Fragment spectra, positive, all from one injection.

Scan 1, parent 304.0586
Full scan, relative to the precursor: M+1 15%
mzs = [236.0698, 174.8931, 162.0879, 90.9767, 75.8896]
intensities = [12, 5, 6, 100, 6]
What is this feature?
Likely inorganic or metal-containing ion. Confidence 0.65. Retention time: 7.7 min. Collision energy 57.

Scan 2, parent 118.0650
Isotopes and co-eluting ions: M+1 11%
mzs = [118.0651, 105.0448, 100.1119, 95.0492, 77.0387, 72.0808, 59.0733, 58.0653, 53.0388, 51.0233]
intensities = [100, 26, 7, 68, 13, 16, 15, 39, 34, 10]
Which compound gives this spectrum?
The ion is C8H8N+. Retention time: 7.7 min. Collision energy 57.

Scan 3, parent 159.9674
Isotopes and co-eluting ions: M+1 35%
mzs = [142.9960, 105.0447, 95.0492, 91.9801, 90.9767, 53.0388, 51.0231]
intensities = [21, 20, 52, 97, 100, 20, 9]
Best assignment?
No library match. Formula: undetermined. Retention time: 7.7 min. Collision energy 57.

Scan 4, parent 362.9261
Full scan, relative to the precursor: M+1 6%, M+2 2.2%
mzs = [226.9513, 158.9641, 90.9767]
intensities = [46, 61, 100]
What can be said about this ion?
Likely inorganic or metal-containing ion. Confidence 0.80. Retention time: 7.7 min. Collision energy 57.

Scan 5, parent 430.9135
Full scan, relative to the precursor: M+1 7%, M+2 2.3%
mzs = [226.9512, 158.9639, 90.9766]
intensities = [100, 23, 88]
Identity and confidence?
Likely inorganic or metal-containing ion. Confidence 0.80. Retention time: 7.7 min. Collision energy 57.

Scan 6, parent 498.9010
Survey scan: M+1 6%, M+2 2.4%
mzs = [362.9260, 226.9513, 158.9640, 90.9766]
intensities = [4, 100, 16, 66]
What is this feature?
Likely inorganic or metal-containing ion. Confidence 0.80. Retention time: 7.7 min. Collision energy 57.

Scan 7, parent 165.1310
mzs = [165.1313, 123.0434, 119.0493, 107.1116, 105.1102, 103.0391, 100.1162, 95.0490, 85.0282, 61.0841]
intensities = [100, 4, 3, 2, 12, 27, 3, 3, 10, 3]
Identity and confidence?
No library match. Formula: undetermined. Mass differences fit C2H4O2 to 105.1102. Retention time: 7.7 min. Collision energy 57.

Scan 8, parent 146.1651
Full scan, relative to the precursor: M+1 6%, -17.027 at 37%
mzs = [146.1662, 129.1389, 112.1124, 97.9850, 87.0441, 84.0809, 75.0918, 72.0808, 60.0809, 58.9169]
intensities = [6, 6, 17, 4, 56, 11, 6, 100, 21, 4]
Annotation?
[M+H]+ of C7H19N3, probably spermidine, NCCCCNCCCN. Confidence 0.88. Retention time: 7.7 min. Collision energy 57.
Ranked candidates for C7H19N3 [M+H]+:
  spermidine, NCCCCNCCCN: 88%
  not listed: 12%
Annotated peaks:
  60.0809: C3H10N+ (loss of C4H10N2)
  72.0808: C4H10N+ (loss of C3H10N2)
  75.0918: C3H11N2+ (loss of C4H9N)
  129.1389: C7H17N2+ (loss of NH3)
  146.1662: precursor

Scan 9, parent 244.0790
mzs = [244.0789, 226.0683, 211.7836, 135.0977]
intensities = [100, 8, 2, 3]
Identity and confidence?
Best ion formula, uncertain: C8H15NNaO6+. This scan alone may not settle the call. Confidence 0.82. Retention time: 7.7 min. Collision energy 57.
Annotated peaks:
  226.0683: C8H13NNaO5+ (loss of H2O)
  244.0789: precursor

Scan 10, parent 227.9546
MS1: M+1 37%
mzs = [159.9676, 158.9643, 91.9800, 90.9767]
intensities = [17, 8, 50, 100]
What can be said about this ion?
Likely inorganic or metal-containing ion. Confidence 0.80. Retention time: 7.7 min. Collision energy 57.

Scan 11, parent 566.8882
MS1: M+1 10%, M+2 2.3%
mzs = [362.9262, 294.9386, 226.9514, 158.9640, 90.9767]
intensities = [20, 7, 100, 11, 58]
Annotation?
Likely inorganic or metal-containing ion. Confidence 0.80. Retention time: 7.7 min. Collision energy 57.

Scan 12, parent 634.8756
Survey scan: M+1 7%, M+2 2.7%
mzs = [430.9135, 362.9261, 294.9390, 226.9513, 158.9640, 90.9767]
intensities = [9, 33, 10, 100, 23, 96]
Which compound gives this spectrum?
Likely inorganic or metal-containing ion. Confidence 0.80. Retention time: 7.7 min. Collision energy 57.

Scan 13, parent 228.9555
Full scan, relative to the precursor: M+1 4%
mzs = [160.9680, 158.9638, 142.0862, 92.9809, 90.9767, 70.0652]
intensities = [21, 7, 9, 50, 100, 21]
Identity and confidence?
Likely inorganic or metal-containing ion. Confidence 0.80. Retention time: 7.7 min. Collision energy 57.

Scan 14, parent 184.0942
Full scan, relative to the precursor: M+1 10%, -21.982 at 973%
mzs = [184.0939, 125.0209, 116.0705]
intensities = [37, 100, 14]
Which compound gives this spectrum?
Best ion formula, uncertain: C7H15NNaO3+. Confidence 0.81. Retention time: 7.7 min. Collision energy 57.
Annotated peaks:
  116.0705: C5H10NO2+ (loss of C2H5NaO)
  125.0209: C4H6NaO3+ (loss of C3H9N)
  184.0939: precursor

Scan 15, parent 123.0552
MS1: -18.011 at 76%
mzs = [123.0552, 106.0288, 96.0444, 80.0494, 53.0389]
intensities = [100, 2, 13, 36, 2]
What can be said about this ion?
[M+H]+ of C6H6N2O, probably Nicotinamide, NC(=O)c1cccnc1. Likely class: Pyridines and derivatives. Confidence 0.88. Retention time: 7.7 min. Collision energy 57.
Ranked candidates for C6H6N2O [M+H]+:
  Nicotinamide, NC(=O)c1cccnc1: 88%
  not listed: 12%
Annotated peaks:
  53.0389: C4H5+ (loss of C2H2N2O)
  80.0494: C5H6N+ (loss of HNCO)
  96.0444: C5H6NO+ (loss of HCN)
  106.0288: C6H4NO+ (loss of NH3)
  123.0552: precursor

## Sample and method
Species: Homo sapiens
Acquired on: Thermo Q Exactive HF hybrid Orbitrap
Run details: treatment: mock infection (DMEM only); material: A549 cells; strain: A549; time: 4 days; genotype: Human
Title: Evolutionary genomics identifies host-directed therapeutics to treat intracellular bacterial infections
